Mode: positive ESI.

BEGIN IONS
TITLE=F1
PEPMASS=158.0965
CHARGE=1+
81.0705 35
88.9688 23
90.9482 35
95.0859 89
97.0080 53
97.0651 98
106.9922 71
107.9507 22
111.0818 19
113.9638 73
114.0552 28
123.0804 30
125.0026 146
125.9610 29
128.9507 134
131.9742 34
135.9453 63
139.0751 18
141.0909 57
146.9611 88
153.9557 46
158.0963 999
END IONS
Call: Ion formula probably C11H12N+. This spectrum alone may not be enough to confirm it. RT = 92 s

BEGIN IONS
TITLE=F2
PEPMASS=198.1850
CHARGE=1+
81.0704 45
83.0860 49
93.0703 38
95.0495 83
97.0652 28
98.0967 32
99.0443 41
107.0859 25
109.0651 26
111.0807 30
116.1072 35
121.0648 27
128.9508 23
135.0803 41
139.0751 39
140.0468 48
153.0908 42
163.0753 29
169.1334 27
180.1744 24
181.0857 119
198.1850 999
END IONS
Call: C12H24NO+; most likely C12H23NO as [M+H]+. No structure assigned. RT = 94 s

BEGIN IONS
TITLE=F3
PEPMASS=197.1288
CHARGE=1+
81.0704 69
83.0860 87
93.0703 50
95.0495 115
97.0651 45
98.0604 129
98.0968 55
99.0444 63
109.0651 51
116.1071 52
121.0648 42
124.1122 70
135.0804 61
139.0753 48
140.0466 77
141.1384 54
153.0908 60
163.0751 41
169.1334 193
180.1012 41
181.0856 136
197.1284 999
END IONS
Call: Ion formula probably C10H17N2O2+. (p = 0.83). RT = 95 s.
Peak assignments: 81.0704: C6H9+ (C4H8N2O2 lost); 83.0860: C6H11+ (C4H6N2O2 lost); 93.0703: C7H9+ (C3H8N2O2 lost); 95.0495: C6H7O+ (C4H10N2O lost); 97.0651: C6H9O+ (C4H8N2O lost); 98.0604: C5H8NO+ (C5H9NO lost); 98.0968: C6H12N+ (C4H5NO2 lost); 99.0444: C5H7O2+ (C5H10N2 lost); 109.0651: C7H9O+ (C3H8N2O lost); 116.1071: C6H14NO+ (C4H3NO lost); 121.0648: C8H9O+ (C2H8N2O lost); 124.1122: C8H14N+ (C2H3NO2 lost); 135.0804: C9H11O+ (CH6N2O lost); 139.0753: C8H11O2+ (C2H6N2 lost); 141.1384: C8H17N2+ (C2O2 lost); 153.0908: C9H13O2+ (CH4N2 lost); 169.1334: C9H17N2O+ (CO lost); 180.1012: C10H14NO2+ (NH3 lost); 197.1284: precursor

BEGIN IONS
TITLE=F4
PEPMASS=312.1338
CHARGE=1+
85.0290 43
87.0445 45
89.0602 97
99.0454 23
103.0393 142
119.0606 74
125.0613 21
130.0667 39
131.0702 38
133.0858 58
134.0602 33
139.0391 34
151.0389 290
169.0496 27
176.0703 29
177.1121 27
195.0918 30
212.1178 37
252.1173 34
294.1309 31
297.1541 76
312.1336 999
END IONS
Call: C17H18N3O3+; most likely C17H17N3O3 as [M+H]+. No structure assigned. (p = 0.77). RT = 98 s.
Peak assignments: 85.0290: C4H5O2+; 87.0445: C4H7O2+; 103.0393: C4H7O3+; 119.0606: C7H7N2+ (C10H11NO3 lost); 131.0702: C6H11O3+ (C11H7N3 lost); 134.0602: C8H8NO+ (C9H10N2O2 lost); 139.0391: C7H7O3+ (C10H11N3 lost); 151.0389: C8H7O3+ (C9H11N3 lost); 176.0703: C10H10NO2+ (C7H8N2O lost); 195.0918: C13H11N2+ (C4H7NO3 lost); 212.1178: C13H14N3+ (C4H4O3 lost); 312.1336: precursor

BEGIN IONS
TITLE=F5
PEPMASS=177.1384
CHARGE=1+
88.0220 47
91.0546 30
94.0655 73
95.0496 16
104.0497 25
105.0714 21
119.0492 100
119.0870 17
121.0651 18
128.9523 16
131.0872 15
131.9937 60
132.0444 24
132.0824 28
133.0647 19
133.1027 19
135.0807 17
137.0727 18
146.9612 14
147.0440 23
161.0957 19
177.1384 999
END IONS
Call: Ion formula probably C11H17N2+. RT = 98 s

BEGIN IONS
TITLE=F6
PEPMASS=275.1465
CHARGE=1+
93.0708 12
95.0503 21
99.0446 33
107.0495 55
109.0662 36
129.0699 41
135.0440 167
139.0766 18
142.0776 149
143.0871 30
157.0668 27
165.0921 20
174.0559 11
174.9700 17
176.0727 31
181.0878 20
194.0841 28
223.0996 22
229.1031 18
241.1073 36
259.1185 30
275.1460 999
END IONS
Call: Low-mass fragments fit 129.0699 C10H9+, 107.0495 C7H7O+. RT = 100 s

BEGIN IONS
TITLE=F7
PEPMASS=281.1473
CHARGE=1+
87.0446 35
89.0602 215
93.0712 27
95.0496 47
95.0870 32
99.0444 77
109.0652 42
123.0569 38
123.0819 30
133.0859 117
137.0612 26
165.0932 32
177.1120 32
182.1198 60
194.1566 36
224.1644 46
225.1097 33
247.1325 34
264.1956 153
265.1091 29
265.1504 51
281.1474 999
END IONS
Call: Ion formula C12H22N2NaO4+; adduct and structure open. Another ion of the same compound would help confirm this. RT = 102 s

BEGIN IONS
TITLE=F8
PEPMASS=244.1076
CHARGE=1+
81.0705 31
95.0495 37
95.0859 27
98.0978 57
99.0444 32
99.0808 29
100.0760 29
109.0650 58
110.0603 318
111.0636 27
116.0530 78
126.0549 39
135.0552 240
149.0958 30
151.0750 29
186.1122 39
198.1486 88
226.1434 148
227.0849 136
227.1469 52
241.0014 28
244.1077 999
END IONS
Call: C13H14N3O2+; most likely C13H13N3O2 as [M+H]+. No structure assigned. (p = 0.84). RT = 102 s.
Peak assignments: 81.0705: C6H9+ (C7H5N3O2 lost); 95.0495: C6H7O+ (C7H7N3O lost); 95.0859: C7H11+ (C6H3N3O2 lost); 99.0444: C5H7O2+ (C8H7N3 lost); 100.0760: C5H10NO+ (C8H4N2O lost); 109.0650: C7H9O+ (C6H5N3O lost); 110.0603: C6H8NO+ (C7H6N2O lost); 126.0549: C6H8NO2+ (C7H6N2 lost); 135.0552: C7H7N2O+ (C6H7NO lost); 149.0958: C10H13O+ (C3HN3O lost); 151.0750: C9H11O2+ (C4H3N3 lost); 244.1077: precursor

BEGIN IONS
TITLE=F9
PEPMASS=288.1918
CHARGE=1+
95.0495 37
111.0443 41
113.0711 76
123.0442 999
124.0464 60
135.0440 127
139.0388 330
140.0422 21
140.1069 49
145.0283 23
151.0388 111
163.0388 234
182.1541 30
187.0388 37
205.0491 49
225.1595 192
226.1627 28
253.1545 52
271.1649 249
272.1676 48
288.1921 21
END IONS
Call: C13H26N3O4+; most likely C13H25N3O4 as [M+H]+. No structure assigned. Likely class: Carboxylic acids and derivatives. (p = 0.86). RT = 104 s.
Structure candidates for C13H25N3O4 [M+H]+, most likely first: Citrulline-C7:0, CCCCCCC(=O)NC(CCCNC(N)=O)C(=O)O (in silico), p=0.10; none of these, p=0.90
Peak assignments: 111.0443: C6H7O2+ (C7H19N3O2 lost); 113.0711: C5H9N2O+ (C8H17NO3 lost); 123.0442: C7H7O2+ (C6H19N3O2 lost); 135.0440: C8H7O2+ (C5H19N3O2 lost); 139.0388: C7H7O3+ (C6H19N3O lost); 140.1069: C8H14NO+ (C5H12N2O3 lost); 151.0388: C8H7O3+ (C5H19N3O lost); 225.1595: C12H21N2O2+ (CH5NO2 lost); 253.1545: C13H21N2O3+ (H2O + NH3 lost); 271.1649: C13H23N2O4+ (NH3 lost); 288.1921: precursor

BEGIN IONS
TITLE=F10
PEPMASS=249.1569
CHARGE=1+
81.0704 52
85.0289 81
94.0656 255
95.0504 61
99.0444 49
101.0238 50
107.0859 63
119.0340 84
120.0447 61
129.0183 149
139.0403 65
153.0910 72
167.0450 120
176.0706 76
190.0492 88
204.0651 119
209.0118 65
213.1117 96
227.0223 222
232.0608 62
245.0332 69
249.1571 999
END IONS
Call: Ion formula probably C12H22N2NaO2+. Another ion of the same compound would help confirm this. RT = 104 s

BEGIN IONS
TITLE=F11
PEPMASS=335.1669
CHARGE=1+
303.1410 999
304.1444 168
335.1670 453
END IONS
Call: Mass differences fit CH4O to 303.1410. Ranked ion formulas (unconfirmed): C13H28NaO8+ (score 0.21, explains 69%); C19H27O3S+ (score 0.15, explains 69%). RT = 105 s

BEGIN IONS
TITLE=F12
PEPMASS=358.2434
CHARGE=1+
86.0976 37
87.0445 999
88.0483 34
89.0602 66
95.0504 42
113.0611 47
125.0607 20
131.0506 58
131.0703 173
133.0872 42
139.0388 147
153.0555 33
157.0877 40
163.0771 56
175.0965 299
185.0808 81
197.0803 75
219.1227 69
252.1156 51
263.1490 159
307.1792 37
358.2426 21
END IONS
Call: Low-mass fragments fit 139.0388 C7H7O3+, 131.0703 C6H11O3+, 89.0602 C4H9O2+, 87.0445 C4H7O2+. RT = 105 s

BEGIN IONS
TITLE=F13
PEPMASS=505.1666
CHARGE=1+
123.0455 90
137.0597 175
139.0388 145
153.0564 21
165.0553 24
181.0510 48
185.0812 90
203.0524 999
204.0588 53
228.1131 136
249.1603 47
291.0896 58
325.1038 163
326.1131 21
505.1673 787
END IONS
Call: [M+Na]+ of C23H30O11; a weak lead is Hovetrichoside A, COc1cc(C(CO)C(OC2OC(CO)C(O)C(O)C2O)c2ccc(O)c(OC)c2)ccc1O or something close to it. Likely class: Stilbenes. (p = 0.62). RT = 105 s.
Structure candidates for C23H30O11 [M+Na]+, most likely first: Hovetrichoside A, COc1cc(C(CO)C(OC2OC(CO)C(O)C(O)C2O)c2ccc(O)c(OC)c2)ccc1O, p=0.62; none of these, p=0.38
Peak assignments: 137.0597: C8H9O2+; 139.0388: C7H7O3+; 185.0812: C9H13O4+; 203.0524: C6H12NaO6+; 228.1131: C13H17NaO2+•; 325.1038: C17H18NaO5+ (C6H12O6 lost); 505.1673: precursor

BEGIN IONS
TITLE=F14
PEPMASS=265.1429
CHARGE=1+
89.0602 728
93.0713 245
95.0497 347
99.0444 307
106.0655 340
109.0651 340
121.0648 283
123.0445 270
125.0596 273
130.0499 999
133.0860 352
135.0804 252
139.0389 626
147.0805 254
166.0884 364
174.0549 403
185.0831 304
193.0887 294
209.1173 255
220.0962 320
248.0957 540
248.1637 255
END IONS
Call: Low-mass fragments fit 139.0389 C7H7O3+, 135.0804 C9H11O+, 133.0860 C6H13O3+, 125.0596 C7H9O2+, 123.0445 C7H7O2+, 121.0648 C8H9O+, 109.0651 C7H9O+, 106.0655 C7H8N+, 99.0444 C5H7O2+, 95.0497 C6H7O+, 89.0602 C4H9O2+. Commonly read as 133.0860 (polyethylene glycol unit), 89.0602 (polyethylene glycol unit), though other structures fit. RT = 105 s

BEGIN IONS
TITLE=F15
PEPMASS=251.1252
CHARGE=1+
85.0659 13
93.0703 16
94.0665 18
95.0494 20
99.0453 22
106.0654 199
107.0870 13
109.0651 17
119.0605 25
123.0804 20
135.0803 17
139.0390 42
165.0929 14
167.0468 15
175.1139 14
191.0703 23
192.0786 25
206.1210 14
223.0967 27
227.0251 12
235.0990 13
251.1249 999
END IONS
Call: Ion formula C12H20NaO4+; adduct and structure open. A better scan would help confirm this. RT = 106 s

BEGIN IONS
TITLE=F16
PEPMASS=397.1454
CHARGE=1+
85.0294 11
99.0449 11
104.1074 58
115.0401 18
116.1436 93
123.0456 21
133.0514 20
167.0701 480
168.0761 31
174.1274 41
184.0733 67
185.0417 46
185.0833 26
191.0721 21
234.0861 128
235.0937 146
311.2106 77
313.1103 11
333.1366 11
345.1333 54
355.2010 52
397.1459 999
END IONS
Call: C17H26NaO9+; most likely C17H26O9 as [M+Na]+. No structure assigned. (p = 0.75). RT = 109 s.
Structure candidates for C17H26O9 [M+Na]+, most likely first: Dihydrosyringin, COc1cc(CCCO)cc(OC)c1OC1OC(CO)C(O)C(O)C1O, p=0.25; none of these, p=0.75
Peak assignments: 167.0701: C9H11O3+; 184.0733: C9H12O4+•; 185.0417: C6H10NaO5+; 234.0861: C11H15NaO4+•; 235.0937: C11H16NaO4+ (C6H10O5 lost); 397.1459: precursor

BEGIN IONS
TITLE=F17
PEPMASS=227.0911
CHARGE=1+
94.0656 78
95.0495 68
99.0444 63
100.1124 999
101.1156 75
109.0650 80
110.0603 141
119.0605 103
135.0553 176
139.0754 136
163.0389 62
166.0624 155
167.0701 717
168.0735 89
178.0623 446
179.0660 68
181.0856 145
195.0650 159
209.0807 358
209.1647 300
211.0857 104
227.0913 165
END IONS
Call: Ion formula probably C11H15O5+. Possibly formed in the source. (p = 0.78). RT = 110 s.
Peak assignments: 95.0495: C6H7O+ (C5H8O4 lost); 99.0444: C5H7O2+ (C6H8O3 lost); 109.0650: C7H9O+ (C4H6O4 lost); 139.0754: C8H11O2+ (C3H4O3 lost); 163.0389: C9H7O3+ (C2H8O2 lost); 166.0624: C9H10O3+•; 167.0701: C9H11O3+ (C2H4O2 lost); 178.0623: C10H10O3+•; 181.0856: C10H13O3+ (CH2O2 lost); 195.0650: C10H11O4+ (CH4O lost); 209.0807: C11H13O4+ (H2O lost); 227.0913: precursor

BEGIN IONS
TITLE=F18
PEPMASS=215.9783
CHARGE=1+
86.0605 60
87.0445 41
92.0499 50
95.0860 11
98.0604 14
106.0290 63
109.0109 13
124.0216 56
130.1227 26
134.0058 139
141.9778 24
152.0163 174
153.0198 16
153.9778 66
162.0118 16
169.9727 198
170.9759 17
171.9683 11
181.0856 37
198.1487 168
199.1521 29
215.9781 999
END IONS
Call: Tentatively 2-Benzothiazolesulfonic acid, O=S(=O)(O)c1nc2ccccc2s1 (C7H5NO3S2, [M+H]+). (p = 0.69). RT = 116 s.
Structure candidates for C7H5NO3S2 [M+H]+, most likely first: 2-Benzothiazolesulfonic acid, O=S(=O)(O)c1nc2ccccc2s1, p=0.69; none of these, p=0.31
Peak assignments: 92.0499: C6H6N+ (CO3S2 lost); 106.0290: C6H4NO+ (CH2O2S2 lost); 109.0109: C6H5S+ (CHNO3S lost); 124.0216: C6H6NS+ (CO3S lost); 134.0058: C7H4NS+ (H2O3S lost); 141.9778: C5H4NS2+ (C2H2O3 lost); 152.0163: C7H6NOS+ (O2S lost); 153.9778: C6H4NS2+ (CH2O3 lost); 169.9727: C6H4NOS2+ (CH2O2 lost); 215.9781: precursor

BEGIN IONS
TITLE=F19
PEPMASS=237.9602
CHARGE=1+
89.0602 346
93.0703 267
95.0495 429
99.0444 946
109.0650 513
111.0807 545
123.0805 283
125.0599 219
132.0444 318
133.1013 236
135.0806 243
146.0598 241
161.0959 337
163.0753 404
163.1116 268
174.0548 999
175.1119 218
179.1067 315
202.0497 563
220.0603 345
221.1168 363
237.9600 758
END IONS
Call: Ion formula C7H5NNaO3S2+; adduct and structure open. Another ion of the same compound would help confirm this. Much of the strong signal is not assigned to this ion. RT = 117 s

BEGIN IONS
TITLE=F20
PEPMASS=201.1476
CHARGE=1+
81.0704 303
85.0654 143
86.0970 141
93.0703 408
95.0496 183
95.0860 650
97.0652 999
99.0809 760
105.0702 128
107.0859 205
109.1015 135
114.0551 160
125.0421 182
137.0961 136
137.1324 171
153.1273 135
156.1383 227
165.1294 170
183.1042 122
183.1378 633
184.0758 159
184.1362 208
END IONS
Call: Mass differences fit H2O to 183.1378, CH2O2 + H2O to 137.1324. Low-mass fragments fit 156.1383 C9H18NO+, 153.1273 C10H17O+, 137.1324 C10H17+, 109.1015 C8H13+, 99.0809 C6H11O+, 97.0652 C6H9O+, 95.0860 C7H11+, 85.0654 C5H9O+, 81.0704 C6H9+. RT = 118 s

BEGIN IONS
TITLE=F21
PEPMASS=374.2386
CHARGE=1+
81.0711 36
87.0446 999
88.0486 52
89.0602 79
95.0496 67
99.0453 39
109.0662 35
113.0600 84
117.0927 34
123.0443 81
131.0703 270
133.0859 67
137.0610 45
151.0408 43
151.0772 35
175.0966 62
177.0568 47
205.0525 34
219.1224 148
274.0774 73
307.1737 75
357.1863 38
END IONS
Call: Ion formula probably C15H36NO9+. (p = 0.66). RT = 119 s.
Structure candidates for C15H32O9 [M+NH4]+, most likely first: COC(O)COCCOCCOCCOCCOCCOCCO, p=0.41; none of these, p=0.59
Peak assignments: 87.0446: C4H7O2+; 89.0602: C4H9O2+; 95.0496: C6H7O+; 113.0600: C6H9O2+; 123.0443: C7H7O2+; 131.0703: C6H11O3+; 133.0859: C6H13O3+; 175.0966: C8H15O4+ (C7H21NO5 lost); 307.1737: C14H27O7+ (CH9NO2 lost)

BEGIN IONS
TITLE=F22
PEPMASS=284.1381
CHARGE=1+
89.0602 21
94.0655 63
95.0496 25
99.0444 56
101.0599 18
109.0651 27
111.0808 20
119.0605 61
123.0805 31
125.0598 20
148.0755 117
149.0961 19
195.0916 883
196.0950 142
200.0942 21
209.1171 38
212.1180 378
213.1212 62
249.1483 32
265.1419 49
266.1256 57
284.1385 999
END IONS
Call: Ion formula probably C16H18N3O2+. A better scan would help confirm this. (p = 0.85). RT = 119 s.
Peak assignments: 94.0655: C6H8N+ (C10H10N2O2 lost); 99.0444: C5H7O2+ (C11H11N3 lost); 119.0605: C7H7N2+ (C9H11NO2 lost); 148.0755: C9H10NO+ (C7H8N2O lost); 195.0916: C13H11N2+ (C3H7NO2 lost); 212.1180: C13H14N3+ (C3H4O2 lost); 284.1385: precursor

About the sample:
Species named by the depositors: Bike
MS platform: Q Exactive
Preparation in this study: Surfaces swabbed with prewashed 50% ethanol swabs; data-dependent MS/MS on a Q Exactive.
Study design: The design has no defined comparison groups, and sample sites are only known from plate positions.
Material: swab of bike, helmet or lock surface
Extract: 50% ethanol swab
Setting: bike and helmet surfaces
Project: Wide MS Course Human Habitat Group 1
